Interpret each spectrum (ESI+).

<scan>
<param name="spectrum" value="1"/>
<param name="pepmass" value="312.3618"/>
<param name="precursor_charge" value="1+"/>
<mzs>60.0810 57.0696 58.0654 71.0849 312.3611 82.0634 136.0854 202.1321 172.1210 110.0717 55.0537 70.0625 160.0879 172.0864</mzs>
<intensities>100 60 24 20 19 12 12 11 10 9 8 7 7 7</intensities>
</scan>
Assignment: Candidate ion formulas, none certain: C21H46N+, score 0.61. Assuming C21H46N+: fragments: 71.0849 C5H11+, 60.0810 C3H10N+, 58.0654 C3H8N+, 57.0696 C4H9+, 55.0537 C4H7+. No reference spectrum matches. Elutes at 859 s.

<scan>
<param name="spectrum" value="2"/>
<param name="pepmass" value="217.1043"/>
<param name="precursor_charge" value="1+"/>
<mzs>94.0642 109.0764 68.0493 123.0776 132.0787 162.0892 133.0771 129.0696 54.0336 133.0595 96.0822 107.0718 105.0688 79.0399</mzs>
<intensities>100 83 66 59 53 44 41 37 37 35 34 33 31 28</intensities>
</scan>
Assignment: Fragments with one fitting formula: 129.0696 C10H9+, 109.0764 C6H9N2+, 94.0642 C6H8N+, 68.0493 C4H6N+, 54.0336 C3H4N+. Formula: undetermined. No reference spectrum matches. Elutes at 855 s.

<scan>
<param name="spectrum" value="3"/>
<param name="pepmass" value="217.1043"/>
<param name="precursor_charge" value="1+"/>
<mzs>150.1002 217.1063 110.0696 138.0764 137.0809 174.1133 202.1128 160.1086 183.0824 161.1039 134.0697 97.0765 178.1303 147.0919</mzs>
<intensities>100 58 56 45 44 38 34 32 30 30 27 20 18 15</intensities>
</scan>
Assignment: Fragments with one fitting formula: 147.0919 C9H11N2+. Formula: undetermined. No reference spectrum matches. Elutes at 856 s.

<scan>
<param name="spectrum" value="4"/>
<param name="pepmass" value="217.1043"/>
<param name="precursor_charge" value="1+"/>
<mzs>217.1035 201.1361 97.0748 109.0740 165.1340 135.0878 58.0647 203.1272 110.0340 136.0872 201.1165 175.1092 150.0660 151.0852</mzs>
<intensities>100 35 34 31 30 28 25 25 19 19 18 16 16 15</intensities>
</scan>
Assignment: Fragments with one fitting formula: 110.0340 C4H4N3O+, 58.0647 C3H8N+. Formula: undetermined. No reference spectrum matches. Elutes at 858 s.

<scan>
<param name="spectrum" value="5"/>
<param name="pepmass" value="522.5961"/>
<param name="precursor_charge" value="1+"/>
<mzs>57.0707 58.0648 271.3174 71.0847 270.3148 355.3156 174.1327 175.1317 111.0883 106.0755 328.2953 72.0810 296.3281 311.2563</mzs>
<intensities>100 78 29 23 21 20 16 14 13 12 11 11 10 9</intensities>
<ann>"C4H9+" "C3H8N+" "" "C5H11+" "C18H40N+" "" "" "" "" "" "" "C4H10N+" "" ""</ann>
</scan>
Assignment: Tentatively N,N-Didodecyl-1-dodecanamine, CCCCCCCCCCCCN(CCCCCCCCCCCC)CCCCCCCCCCCC or a related isomer (C36H75N, [M+H]+). Estimated probability 0.52. Elutes at 857 s.
Ranked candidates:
- N,N-Didodecyl-1-dodecanamine, CCCCCCCCCCCCN(CCCCCCCCCCCC)CCCCCCCCCCCC as [M+H]+, p=32%
- hexadecyl-dimethyl-octadecylazanium, CCCCCCCCCCCCCCCCCC[N+](C)(C)CCCCCCCCCCCCCCCC as [M]+, p=14%
- not listed, p=54%

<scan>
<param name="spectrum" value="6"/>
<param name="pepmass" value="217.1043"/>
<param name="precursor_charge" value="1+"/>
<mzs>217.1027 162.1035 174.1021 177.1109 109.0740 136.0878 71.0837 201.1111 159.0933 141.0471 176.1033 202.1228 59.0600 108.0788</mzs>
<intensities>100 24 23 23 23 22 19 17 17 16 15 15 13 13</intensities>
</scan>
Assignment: Fragments with one fitting formula: 59.0600 C2H7N2+. Formula: undetermined. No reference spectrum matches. Elutes at 855 s.

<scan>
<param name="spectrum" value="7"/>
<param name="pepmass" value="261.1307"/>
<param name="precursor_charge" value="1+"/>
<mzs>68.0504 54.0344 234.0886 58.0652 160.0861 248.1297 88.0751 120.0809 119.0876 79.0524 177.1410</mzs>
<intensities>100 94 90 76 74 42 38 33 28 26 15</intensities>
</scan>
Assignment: Fragments with one fitting formula: 120.0809 C8H10N+, 88.0751 C4H10NO+, 58.0652 C3H8N+, 54.0344 C3H4N+. Formula: undetermined. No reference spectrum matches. Elutes at 854 s.

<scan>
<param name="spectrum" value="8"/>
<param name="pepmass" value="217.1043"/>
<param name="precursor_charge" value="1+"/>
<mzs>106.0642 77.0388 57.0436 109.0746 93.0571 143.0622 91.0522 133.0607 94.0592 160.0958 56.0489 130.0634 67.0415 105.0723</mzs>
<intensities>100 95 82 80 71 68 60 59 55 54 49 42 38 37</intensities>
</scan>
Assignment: Fragments with one fitting formula: 106.0642 C7H8N+, 77.0388 C6H5+, 56.0489 C3H6N+. Formula: undetermined. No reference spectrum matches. Elutes at 859 s.

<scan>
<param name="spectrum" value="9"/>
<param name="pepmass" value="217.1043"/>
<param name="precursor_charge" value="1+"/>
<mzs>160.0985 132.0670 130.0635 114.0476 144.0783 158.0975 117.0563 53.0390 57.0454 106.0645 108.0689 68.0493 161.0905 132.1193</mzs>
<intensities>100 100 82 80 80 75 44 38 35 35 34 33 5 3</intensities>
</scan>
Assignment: Fragments with one fitting formula: 106.0645 C7H8N+, 68.0493 C4H6N+, 53.0390 C4H5+. Formula: undetermined. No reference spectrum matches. Elutes at 858 s.

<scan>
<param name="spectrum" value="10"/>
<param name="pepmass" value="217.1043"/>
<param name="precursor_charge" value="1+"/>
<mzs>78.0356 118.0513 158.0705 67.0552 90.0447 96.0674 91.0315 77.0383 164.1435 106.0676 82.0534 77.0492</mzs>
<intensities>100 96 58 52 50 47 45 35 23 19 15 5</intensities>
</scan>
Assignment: Fragments with one fitting formula: 77.0383 C6H5+. Formula: undetermined. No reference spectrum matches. Elutes at 852 s.

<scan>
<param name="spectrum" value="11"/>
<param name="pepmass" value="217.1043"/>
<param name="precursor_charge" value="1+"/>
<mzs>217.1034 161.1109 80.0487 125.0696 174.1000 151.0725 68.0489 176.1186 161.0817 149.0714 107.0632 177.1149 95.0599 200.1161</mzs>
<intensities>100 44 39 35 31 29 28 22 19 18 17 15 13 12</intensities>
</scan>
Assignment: Fragments with one fitting formula: 95.0599 C5H7N2+, 80.0487 C5H6N+, 68.0489 C4H6N+. Formula: undetermined. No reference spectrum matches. Elutes at 852 s.

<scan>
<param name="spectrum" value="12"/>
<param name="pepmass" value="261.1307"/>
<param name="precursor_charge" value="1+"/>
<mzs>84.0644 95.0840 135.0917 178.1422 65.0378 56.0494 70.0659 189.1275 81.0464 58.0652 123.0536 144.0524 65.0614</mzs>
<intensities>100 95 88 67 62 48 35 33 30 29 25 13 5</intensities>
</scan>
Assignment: Fragments with one fitting formula: 135.0917 C8H11N2+, 65.0378 C5H5+, 58.0652 C3H8N+, 56.0494 C3H6N+. Formula: undetermined. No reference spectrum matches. Elutes at 857 s.

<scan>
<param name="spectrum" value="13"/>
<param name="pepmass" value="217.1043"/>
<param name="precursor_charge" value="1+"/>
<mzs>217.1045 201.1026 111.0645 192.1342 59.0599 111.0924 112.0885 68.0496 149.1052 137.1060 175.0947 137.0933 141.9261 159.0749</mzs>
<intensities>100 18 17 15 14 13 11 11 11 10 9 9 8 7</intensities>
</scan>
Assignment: Neutral losses: C2H2O to 175.0947. Fragments with one fitting formula: 68.0496 C4H6N+, 59.0599 C2H7N2+. Formula: undetermined. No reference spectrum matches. Elutes at 857 s.

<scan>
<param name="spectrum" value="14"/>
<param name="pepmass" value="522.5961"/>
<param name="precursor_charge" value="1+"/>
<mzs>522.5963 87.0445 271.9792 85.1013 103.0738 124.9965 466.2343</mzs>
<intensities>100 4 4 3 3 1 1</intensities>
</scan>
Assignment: Ion formula probably C36H76N+. Elutes at 856 s.

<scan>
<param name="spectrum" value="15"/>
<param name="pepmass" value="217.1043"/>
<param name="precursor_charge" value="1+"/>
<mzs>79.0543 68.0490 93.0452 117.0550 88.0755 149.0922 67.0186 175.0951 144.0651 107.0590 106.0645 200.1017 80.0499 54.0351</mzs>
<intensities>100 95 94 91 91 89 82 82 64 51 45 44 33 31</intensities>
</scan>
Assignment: Fragments with one fitting formula: 144.0651 C6H10NO3+, 106.0645 C7H8N+, 88.0755 C4H10NO+, 79.0543 C6H7+, 68.0490 C4H6N+. Formula: undetermined. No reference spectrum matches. Elutes at 856 s.

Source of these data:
Instrument: 6545 Q-TOF LC/MS
Method: Agilent 6545 Q-TOF LC/MS
Run type: blank
Data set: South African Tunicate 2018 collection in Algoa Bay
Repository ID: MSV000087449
